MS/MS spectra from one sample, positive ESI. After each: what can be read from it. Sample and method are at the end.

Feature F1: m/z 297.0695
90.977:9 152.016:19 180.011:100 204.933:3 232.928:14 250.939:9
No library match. Candidate ion formulas, none certain: C16H13N2O2S+ (43% of fragment height). RT 5.1 min.

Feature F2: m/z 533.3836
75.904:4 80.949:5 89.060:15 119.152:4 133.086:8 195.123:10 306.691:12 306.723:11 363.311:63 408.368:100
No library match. No formula scored well. Fragments with one fitting formula: 133.086 C6H13O3+, 89.060 C4H9O2+. RT 7.0 min.

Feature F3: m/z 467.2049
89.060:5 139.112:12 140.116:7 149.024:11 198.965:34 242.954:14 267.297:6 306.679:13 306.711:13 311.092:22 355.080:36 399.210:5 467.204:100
Tentative composition C25H32NaO7+. Another ion of the same compound would help confirm this. RT 7.0 min.

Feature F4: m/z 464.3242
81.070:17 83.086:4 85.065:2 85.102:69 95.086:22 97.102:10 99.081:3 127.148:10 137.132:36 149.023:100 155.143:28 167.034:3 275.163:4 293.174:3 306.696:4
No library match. No formula scored well. Fragments with one fitting formula: 137.132 C10H17+, 127.148 C9H19+, 97.102 C7H13+, 95.086 C7H11+, 85.102 C6H13+, 81.070 C6H9+. RT 7.7 min.

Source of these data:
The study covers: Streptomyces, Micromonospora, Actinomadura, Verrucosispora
MS platform: Q Exactive
Study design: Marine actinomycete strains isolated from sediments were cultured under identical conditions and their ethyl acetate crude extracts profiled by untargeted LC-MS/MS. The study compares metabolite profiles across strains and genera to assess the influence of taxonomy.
Run details: time: 7 days; medium: medium A1; material: bacterial culture crude extract; strain: PTE-038; method: Q Exactive, C18, positive mode; extract: ethyl acetate
Study: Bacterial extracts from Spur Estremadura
